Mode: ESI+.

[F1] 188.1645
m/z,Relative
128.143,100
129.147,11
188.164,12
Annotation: [M+H]+ of C10H21NO2; a weak lead is 3S-aminodecanoic acid, CCCCCCCC(N)CC(=O)O or something close to it. tR 168 s.
Candidates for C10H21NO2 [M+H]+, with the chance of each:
3S-aminodecanoic acid, CCCCCCCC(N)CC(=O)O (0.34)
not listed (0.66)

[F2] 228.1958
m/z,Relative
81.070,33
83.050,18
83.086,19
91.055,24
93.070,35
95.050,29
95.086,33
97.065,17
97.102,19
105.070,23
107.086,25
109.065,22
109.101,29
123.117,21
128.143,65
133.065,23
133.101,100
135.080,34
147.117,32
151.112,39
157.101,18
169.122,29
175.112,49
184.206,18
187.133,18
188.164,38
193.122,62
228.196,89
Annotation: Fragments: 151.112 C10H15O+, 128.143 C8H18N+. Best ion formula, uncertain: C13H26NO2+. tR 168 s.

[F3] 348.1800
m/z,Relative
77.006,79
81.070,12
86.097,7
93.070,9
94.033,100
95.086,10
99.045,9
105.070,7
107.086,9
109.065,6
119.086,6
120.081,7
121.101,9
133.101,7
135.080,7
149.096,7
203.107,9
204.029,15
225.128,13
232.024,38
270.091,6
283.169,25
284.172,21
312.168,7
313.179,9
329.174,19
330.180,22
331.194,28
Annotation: Best ion formula, uncertain: C19H26NO5+. Some main peaks are unassigned, so the spectrum may be mixed. tR 168 s.

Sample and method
Source given for the study: Homo sapiens
MS platform: Q Exactive
Preparation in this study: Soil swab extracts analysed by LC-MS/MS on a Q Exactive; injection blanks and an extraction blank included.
Setting: pine forest
Treatment: corpse decomposition
Health: post rupture
Time: 10 days since placement
Material: soil beneath corpse left hip
Study: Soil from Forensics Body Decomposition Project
Keywords: Corpse, Swab, Decomposition
